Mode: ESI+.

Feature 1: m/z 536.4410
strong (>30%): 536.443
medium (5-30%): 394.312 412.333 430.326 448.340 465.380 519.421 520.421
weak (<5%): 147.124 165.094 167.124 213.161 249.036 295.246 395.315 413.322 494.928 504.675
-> Ion formula probably C31H58N3O4+. RT = 207 s

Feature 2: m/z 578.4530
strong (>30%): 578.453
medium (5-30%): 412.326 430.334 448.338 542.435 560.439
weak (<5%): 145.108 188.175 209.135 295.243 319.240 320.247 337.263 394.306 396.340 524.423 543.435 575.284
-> Ion formula probably C33H60N3O5+. RT = 227 s

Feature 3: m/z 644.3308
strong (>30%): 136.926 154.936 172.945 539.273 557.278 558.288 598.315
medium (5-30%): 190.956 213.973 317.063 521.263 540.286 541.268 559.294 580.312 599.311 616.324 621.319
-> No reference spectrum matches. No formula scored well. Mass differences fit CH3NO to 599.311, CH2O2 + H2O to 580.312. RT = 347 s

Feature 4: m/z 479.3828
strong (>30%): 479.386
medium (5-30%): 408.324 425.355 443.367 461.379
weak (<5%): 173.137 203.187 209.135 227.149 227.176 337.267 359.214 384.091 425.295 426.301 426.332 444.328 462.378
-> Ion formula probably C28H51N2O4+. A better scan would help confirm this. RT = 224 s

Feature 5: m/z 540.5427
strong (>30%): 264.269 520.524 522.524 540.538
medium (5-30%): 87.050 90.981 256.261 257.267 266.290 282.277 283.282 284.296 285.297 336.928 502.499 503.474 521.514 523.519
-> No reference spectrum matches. No formula scored well. RT = 589 s

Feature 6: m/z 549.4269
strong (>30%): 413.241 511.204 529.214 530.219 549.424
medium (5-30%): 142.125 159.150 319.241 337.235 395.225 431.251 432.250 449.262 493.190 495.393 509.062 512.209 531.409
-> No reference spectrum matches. No formula scored well. Mass differences fit 3 H2O to 495.393. RT = 268 s

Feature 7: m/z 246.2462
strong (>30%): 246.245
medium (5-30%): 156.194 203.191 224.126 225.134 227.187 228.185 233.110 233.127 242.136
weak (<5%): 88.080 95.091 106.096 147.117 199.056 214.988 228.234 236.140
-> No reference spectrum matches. No formula scored well. Mass differences fit H2O to 228.234. RT = 238 s

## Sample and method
Source: Homo sapiens
Instrument: impact
Study design: Fecal metabolomics of healthy rural infants sampled repeatedly over a series of study visits in a legume supplementation study. The design supports comparing metabolite profiles across study days within the same infants.
This injection: method: C18 reverse phase, ESI positive, Maxis Impact HD; clinical group: healthy; extract: ethanol-water (9:1); material: feces; time: day 2
Project: Malawi Legume Study
Accession: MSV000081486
